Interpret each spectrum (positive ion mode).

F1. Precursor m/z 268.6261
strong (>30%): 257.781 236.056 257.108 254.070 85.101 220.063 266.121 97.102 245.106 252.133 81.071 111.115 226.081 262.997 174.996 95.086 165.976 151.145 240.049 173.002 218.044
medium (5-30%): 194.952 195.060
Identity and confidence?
No confident match or formula. Observed at 426 s.

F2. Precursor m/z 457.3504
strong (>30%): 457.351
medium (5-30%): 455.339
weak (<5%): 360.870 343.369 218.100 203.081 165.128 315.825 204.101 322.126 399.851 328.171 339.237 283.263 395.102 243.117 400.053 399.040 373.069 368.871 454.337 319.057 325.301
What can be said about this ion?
Tentative composition C26H49O6+. A better scan would help confirm this. Observed at 435 s.

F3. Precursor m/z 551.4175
strong (>30%): 283.262 [C18H35O2+]
medium (5-30%): 284.269 233.070 251.091 548.414 167.159 471.558 237.063 [C8H13O8+] 166.942 505.818 531.360 515.107 471.038 372.689 548.368 236.867 275.121 549.308 292.258 195.088 [C7H15O6+] 274.901 177.109 228.908 463.356
weak (<5%): 277.085 189.044 437.013 189.110 502.806 506.838 513.403 391.168 368.232 513.746 352.872 284.296
Annotation?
Ion C29H59O9+, likely [M+H]+ of C29H58O9; structure open. Likely class: Glycerolipids. A better scan would help confirm this. Estimated probability 0.89. Observed at 439 s.
Possible structures for C29H58O9 [M+H]+ (probability): 4% CCCCCCCCCCCCCCCC(=O)OCCOCC(COCCOCCOCCO)OCCO (in silico); 4% CCCCCCCCCCCCCCCC(=O)OCCOCCOCC(O)COCCOCCOCCO (in silico); 3% CCCCCCCCCCCCCCCC(=O)OCCOC(COCCO)COCCOCCOCCO (in silico); 89% something else

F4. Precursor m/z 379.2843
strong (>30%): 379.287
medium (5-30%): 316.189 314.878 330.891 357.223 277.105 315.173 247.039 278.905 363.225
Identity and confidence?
The ion is C21H40NaO4+. Another ion of the same compound would help confirm this. Much of the strong signal is not assigned to this ion. Observed at 443 s.

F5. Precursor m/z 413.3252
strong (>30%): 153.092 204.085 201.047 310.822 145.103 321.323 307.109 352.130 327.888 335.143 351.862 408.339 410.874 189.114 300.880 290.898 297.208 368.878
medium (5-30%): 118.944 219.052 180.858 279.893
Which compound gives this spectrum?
Tentative composition C22H46NaO5+. Another ion of the same compound would help confirm this. Observed at 444 s.

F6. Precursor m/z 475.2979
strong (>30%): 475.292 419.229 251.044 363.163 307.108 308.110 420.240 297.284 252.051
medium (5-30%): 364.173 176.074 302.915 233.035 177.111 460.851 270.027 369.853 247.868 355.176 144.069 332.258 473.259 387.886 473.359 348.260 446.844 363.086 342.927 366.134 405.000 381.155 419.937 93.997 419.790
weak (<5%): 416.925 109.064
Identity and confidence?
The ion is C28H44O4P+. A better scan would help confirm this. Much of the strong signal is not assigned to this ion. Observed at 445 s.

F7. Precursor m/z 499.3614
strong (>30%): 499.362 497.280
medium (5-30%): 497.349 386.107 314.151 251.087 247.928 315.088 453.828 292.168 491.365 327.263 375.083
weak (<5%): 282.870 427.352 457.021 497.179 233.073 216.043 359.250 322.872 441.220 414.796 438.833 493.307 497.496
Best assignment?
Tentative composition C26H52NaO7+. Another ion of the same compound would help confirm this. Observed at 454 s.

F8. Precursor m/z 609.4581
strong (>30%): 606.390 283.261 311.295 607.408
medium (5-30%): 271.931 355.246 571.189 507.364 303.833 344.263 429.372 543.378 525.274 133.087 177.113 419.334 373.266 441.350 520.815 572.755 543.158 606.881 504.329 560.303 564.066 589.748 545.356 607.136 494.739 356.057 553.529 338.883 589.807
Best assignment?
Tentative composition C32H65O10+. A better scan would help confirm this. Much of the strong signal is not assigned to this ion. Observed at 455 s.

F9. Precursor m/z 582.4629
strong (>30%): 283.261 [C18H35O2+] 582.462 [C30H64NO9+ (precursor)]
medium (5-30%): 284.268 565.429 [C30H61O9+ (loss of NH3)] 566.426 [C29H60NO9+ (loss of CH4)] 562.680 338.876 144.077 311.293 [C20H39O2+] 504.282 133.087 [C6H13O3+] 123.116 [C9H15+] 375.199 265.141 [C15H21O4+] 177.079 133.100 [C10H13+] 285.278 [C18H37O2+] 472.270 344.821 240.149 328.209 347.136 95.047 339.272 435.481 151.098 [C6H15O4+] 281.192 [C20H25O+] 514.987 359.239 446.343 463.252 415.343 285.145 360.241 363.327 405.186
Best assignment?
[M+NH4]+ of C30H60O9; a weak lead is CCCCCCCCCCCCCCCC(=O)OCCOCCOCCOCCOCCOCCOCCO or something close to it. Likely class: Fatty Acyls. A better scan would help confirm this. Estimated probability 0.68. Observed at 455 s.
Possible structures for C30H60O9 [M+NH4]+ (probability): 68% CCCCCCCCCCCCCCCC(=O)OCCOCCOCCOCCOCCOCCOCCO; 32% something else

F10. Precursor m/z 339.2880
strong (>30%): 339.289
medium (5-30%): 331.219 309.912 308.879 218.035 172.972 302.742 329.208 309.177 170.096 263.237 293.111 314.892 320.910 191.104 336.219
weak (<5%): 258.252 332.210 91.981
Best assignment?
Tentative composition C19H40NaO3+. Another ion of the same compound would help confirm this. Observed at 456 s.

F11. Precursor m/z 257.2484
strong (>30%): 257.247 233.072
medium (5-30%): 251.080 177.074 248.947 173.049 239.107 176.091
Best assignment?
Tentative composition C16H33O2+. A better scan would help confirm this. Observed at 459 s.

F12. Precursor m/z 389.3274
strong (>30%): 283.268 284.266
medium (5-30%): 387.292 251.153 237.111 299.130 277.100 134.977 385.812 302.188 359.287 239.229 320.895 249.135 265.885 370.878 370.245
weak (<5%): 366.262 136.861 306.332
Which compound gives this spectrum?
Tentative composition C22H45O5+. A better scan would help confirm this. Much of the strong signal is not assigned to this ion. Observed at 461 s.

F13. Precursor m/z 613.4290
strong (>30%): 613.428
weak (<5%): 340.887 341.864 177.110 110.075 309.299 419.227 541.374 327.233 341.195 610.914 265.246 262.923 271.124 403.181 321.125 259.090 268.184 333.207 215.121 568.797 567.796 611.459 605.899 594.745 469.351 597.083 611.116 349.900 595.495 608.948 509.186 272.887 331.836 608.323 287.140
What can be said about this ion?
Tentative composition C32H62NaO9+. Another ion of the same compound would help confirm this. Observed at 464 s.

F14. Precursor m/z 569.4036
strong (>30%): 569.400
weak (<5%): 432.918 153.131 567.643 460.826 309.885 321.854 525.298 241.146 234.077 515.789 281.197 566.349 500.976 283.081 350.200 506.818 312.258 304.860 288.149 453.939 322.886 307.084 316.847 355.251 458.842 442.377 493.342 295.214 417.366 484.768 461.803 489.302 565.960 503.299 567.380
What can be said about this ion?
The ion is C30H58NaO8+. Another ion of the same compound would help confirm this. Observed at 466 s.

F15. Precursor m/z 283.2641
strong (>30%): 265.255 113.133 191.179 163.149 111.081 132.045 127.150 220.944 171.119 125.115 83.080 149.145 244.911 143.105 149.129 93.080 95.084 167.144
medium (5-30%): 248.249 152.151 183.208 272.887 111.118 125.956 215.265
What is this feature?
Ion C18H35O2+, likely [M+H]+ of C18H34O2; structure open. Much of the strong signal is not assigned to this ion. Observed at 466 s.

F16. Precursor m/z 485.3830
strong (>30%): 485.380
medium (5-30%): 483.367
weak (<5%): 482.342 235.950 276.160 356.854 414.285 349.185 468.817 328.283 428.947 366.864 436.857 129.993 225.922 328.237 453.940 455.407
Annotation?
Tentative composition C26H54NaO6+. Another ion of the same compound would help confirm this. Observed at 470 s.

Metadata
Sample origin: Homo sapiens
Acquired on: maXis
Study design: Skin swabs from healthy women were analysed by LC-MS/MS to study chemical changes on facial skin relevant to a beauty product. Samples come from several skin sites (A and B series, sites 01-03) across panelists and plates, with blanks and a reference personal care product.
Sample metadata: extract: ethanol-water 1:1; clinical group: healthy; method: C18 reverse phase, ESI positive, maXis; material: facial skin swab
Project: Shiseido skin samples
Keywords: skin, beauty products
MassIVE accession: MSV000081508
